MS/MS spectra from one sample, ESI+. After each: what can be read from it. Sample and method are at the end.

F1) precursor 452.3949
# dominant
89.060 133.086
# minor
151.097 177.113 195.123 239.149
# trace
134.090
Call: Likely CCCCCCCCCCCCCCOCCOCCOCCOCCOCCO or a close isomer (C24H50O6, [M+NH4]+). Confidence 0.74. It comes off at 7.1 min.
Assigned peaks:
151.097 = C6H15O4+
195.123 = C8H19O5+
239.149 = C10H23O6+
Chance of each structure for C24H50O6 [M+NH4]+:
CCCCCCCCCCCCCCOCCOCCOCCOCCOCCO: 0.74
something else: 0.26

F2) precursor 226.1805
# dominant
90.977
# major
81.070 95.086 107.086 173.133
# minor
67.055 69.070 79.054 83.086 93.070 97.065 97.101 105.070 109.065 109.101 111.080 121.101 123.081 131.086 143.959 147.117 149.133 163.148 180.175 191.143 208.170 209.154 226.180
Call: The ion is C13H24NO2+. Confidence 1.00. It comes off at 7.4 min.
Assigned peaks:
67.055 = C5H7+
69.070 = C5H9+
79.054 = C6H7+
81.070 = C6H9+
83.086 = C6H11+
93.070 = C7H9+
95.086 = C7H11+
97.065 = C6H9O+
97.101 = C7H13+
105.070 = C8H9+
107.086 = C8H11+
109.065 = C7H9O+
109.101 = C8H13+
111.080 = C7H11O+
121.101 = C9H13+
123.081 = C8H11O+
131.086 = C10H11+ (C3H13NO2 lost)
147.117 = C11H15+ (C2H9NO2 lost)
149.133 = C11H17+ (C2H7NO2 lost)
163.148 = C12H19+ (CH5NO2 lost)
173.133 = C13H17+ (2 H2O + NH3 lost)
180.175 = C12H22N+ (CH2O2 lost)
191.143 = C13H19O+ (H2O + NH3 lost)
208.170 = C13H22NO+ (H2O lost)
209.154 = C13H21O2+ (NH3 lost)
226.180 = C13H24NO2+ (precursor)

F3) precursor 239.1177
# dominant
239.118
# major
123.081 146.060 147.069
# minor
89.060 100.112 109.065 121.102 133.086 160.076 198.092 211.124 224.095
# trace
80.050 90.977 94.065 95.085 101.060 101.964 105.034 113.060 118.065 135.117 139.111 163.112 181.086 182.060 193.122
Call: Likely formula C15H14N2O ([M+H]+, ion C15H15N2O+). This scan alone may not settle the call. Confidence 0.71. It comes off at 7.8 min.
Assigned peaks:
80.050 = C5H6N+
94.065 = C6H8N+
95.085 = C7H11+
105.034 = C7H5O+
109.065 = C7H9O+
118.065 = C8H8N+
123.081 = C8H11O+
146.060 = C9H8NO+ (C6H7N lost)
147.069 = C9H9NO+•
160.076 = C10H10NO+ (C5H5N lost)
182.060 = C12H8NO+ (C3H7N lost)
198.092 = C13H12NO+ (C2H3N lost)
211.124 = C14H15N2+ (CO lost)
224.095 = C14H12N2O+•
239.118 = C15H15N2O+ (precursor)

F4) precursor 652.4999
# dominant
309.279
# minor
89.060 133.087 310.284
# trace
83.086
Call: [M+NH4]+ of C34H66O10; a weak lead is CCCCCCCCC=CCCCCCCCC(=O)OCCOCCOCCOCCOCCOCCOCCOCCO or something close to it. Confidence 0.59. It comes off at 7.5 min.
Assigned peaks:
309.279 = C20H37O2+
Chance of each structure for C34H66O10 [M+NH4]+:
CCCCCCCCC=CCCCCCCCC(=O)OCCOCCOCCOCCOCCOCCOCCOCCO: 0.59
something else: 0.41

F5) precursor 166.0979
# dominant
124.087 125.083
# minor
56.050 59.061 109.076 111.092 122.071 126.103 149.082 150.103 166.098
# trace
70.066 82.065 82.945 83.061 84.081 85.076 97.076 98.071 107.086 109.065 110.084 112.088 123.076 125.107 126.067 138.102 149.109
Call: The ion is C8H12N3O+. This scan alone may not settle the call. It comes off at 8.2 min.

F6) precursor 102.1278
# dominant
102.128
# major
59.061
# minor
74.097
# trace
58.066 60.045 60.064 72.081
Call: The ion is C6H16N+. It comes off at 8.0 min.

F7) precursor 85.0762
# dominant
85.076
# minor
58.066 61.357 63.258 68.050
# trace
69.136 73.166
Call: Likely formula C4H8N2 ([M+H]+, ion C4H9N2+). Confidence 0.71. It comes off at 8.1 min.
Assigned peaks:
58.066 = C3H8N+ (HCN lost)
68.050 = C4H6N+ (NH3 lost)
85.076 = C4H9N2+ (precursor)
Chance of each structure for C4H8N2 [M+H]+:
4-aminobutanenitrile, N#CCCCN: 0.06
2-methylpropane-1,3-diimine, CC(C=N)C=N: 0.04
something else: 0.90

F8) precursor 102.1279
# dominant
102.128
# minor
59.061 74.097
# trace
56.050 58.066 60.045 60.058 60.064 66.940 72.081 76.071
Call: The ion is C6H16N+. It comes off at 7.5 min.

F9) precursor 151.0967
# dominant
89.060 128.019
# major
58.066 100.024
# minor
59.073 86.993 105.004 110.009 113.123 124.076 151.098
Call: [M+H]+ of C6H14O4, probably Triethylene glycol, OCCOCCOCCO. Much of the strong signal is not assigned to this ion. It comes off at 7.2 min.

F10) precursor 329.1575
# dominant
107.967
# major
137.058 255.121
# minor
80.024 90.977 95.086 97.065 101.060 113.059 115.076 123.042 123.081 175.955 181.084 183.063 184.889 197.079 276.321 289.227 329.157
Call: Low-mass fragments fit 123.081 C8H11O+, 115.076 C6H11O2+, 101.060 C5H9O2+, 97.065 C6H9O+, 95.086 C7H11+. Tentative formulas, best first: C20H25O2S+ (score 0.23, explains 41%). It comes off at 7.8 min.

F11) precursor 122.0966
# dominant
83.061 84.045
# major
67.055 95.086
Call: Ion formula probably C8H12N+. Much of the strong signal is not assigned to this ion. It comes off at 7.1 min.

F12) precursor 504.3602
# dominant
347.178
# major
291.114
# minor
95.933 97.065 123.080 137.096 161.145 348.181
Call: Low-mass fragments fit 137.096 C9H13O+, 97.065 C6H9O+. It comes off at 8.2 min.

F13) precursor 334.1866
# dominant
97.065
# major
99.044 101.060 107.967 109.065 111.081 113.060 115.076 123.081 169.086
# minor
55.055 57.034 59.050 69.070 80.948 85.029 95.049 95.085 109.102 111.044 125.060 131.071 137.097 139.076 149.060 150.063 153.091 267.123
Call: Likely formula C15H24O7 ([M+NH4]+, ion C15H28NO7+). Confidence 0.87. It comes off at 7.4 min.
Assigned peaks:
55.055 = C4H7+
57.034 = C3H5O+
59.050 = C3H7O+
69.070 = C5H9+
85.029 = C4H5O2+
95.049 = C6H7O+
95.085 = C7H11+
97.065 = C6H9O+
99.044 = C5H7O2+
101.060 = C5H9O2+
109.065 = C7H9O+
109.102 = C8H13+
111.044 = C6H7O2+
111.081 = C7H11O+
113.060 = C6H9O2+
115.076 = C6H11O2+
123.081 = C8H11O+
125.060 = C7H9O2+
131.071 = C6H11O3+
137.097 = C9H13O+
139.076 = C8H11O2+
149.060 = C9H9O2+
153.091 = C9H13O2+
169.086 = C9H13O3+
267.123 = C14H19O5+ (CH9NO2 lost)
Chance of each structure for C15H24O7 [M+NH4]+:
CC1(C)OCC(C2OC(C)(C)OC2C2OC(C)(C)OC2=O)O1: 0.11
something else: 0.89

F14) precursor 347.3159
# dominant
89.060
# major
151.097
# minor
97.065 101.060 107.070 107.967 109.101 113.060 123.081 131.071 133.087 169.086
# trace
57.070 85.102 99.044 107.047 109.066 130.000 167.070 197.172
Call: [M+H]+ of C20H42O4; a weak lead is 2-[2-(2-tetradecoxyethoxy)ethoxy]ethanol, CCCCCCCCCCCCCCOCCOCCOCCO or something close to it. Confidence 0.55. It comes off at 7.2 min.
Assigned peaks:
57.070 = C4H9+
97.065 = C6H9O+
99.044 = C5H7O2+
101.060 = C5H9O2+
107.070 = C4H11O3+
109.066 = C7H9O+
109.101 = C8H13+
113.060 = C6H9O2+
123.081 = C8H11O+
131.071 = C6H11O3+
151.097 = C6H15O4+
Chance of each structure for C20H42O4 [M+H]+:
2-[2-(2-tetradecoxyethoxy)ethoxy]ethanol, CCCCCCCCCCCCCCOCCOCCOCCO: 0.55
something else: 0.45

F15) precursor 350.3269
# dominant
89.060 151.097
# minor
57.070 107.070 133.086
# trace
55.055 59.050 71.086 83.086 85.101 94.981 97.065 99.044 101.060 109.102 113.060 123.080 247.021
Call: [M+NH4]+ of C19H40O4; a weak lead is 2-[2-(2-tridecoxyethoxy)ethoxy]ethanol, CCCCCCCCCCCCCOCCOCCOCCO or something close to it. Confidence 0.56. It comes off at 6.8 min.
Assigned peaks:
57.070 = C4H9+
71.086 = C5H11+
97.065 = C6H9O+
99.044 = C5H7O2+
107.070 = C4H11O3+
109.102 = C8H13+
151.097 = C6H15O4+
Chance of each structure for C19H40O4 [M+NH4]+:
2-[2-(2-tridecoxyethoxy)ethoxy]ethanol, CCCCCCCCCCCCCOCCOCCOCCO: 0.56
2-[2-[2-(11-methyldodecoxy)ethoxy]ethoxy]ethanol, CC(C)CCCCCCCCCCOCCOCCOCCO: 0.07
something else: 0.37

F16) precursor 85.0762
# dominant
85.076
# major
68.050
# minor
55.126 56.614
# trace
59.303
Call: Likely formula C4H8N2 ([M+H]+, ion C4H9N2+). This scan alone may not settle the call. Confidence 0.82. It comes off at 7.5 min.
Assigned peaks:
68.050 = C4H6N+ (NH3 lost)
85.076 = C4H9N2+ (precursor)

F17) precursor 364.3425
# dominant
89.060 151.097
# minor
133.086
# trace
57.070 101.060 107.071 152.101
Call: [M+NH4]+ of C20H42O4; a weak lead is 2-[2-(2-tetradecoxyethoxy)ethoxy]ethanol, CCCCCCCCCCCCCCOCCOCCOCCO or something close to it. Confidence 0.60. It comes off at 7.1 min.
Assigned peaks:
107.071 = C4H11O3+
151.097 = C6H15O4+
Chance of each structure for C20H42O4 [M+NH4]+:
2-[2-(2-tetradecoxyethoxy)ethoxy]ethanol, CCCCCCCCCCCCCCOCCOCCOCCO: 0.60
something else: 0.40

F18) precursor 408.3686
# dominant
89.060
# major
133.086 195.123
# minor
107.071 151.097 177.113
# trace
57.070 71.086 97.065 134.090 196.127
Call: [M+NH4]+ of C22H46O5; a weak lead is 2-[2-[2-(2-tetradecoxyethoxy)ethoxy]ethoxy]ethanol, CCCCCCCCCCCCCCOCCOCCOCCOCCO or something close to it. Likely class: Organooxygen compounds. Confidence 0.65. It comes off at 7.1 min.
Assigned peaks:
107.071 = C4H11O3+
151.097 = C6H15O4+
195.123 = C8H19O5+
Chance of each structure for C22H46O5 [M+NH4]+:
2-[2-[2-(2-tetradecoxyethoxy)ethoxy]ethoxy]ethanol, CCCCCCCCCCCCCCOCCOCCOCCOCCO: 0.65
something else: 0.35

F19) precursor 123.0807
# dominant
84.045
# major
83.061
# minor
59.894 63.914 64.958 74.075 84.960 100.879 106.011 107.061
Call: The ion is C8H11O+. This scan alone may not settle the call. Much of the strong signal is not assigned to this ion. It comes off at 7.1 min.

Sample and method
Sample origin: Homo sapiens
Mass spectrometer: Q Exactive
Study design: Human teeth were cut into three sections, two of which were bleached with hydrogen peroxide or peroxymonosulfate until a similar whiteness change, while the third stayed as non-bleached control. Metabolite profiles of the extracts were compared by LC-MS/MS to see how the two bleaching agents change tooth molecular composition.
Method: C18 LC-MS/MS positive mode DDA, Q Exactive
Treatment: hydrogen peroxide bleaching
Material: tooth crown (enamel and dentin)
Study: phase 3 300 human teeth samples
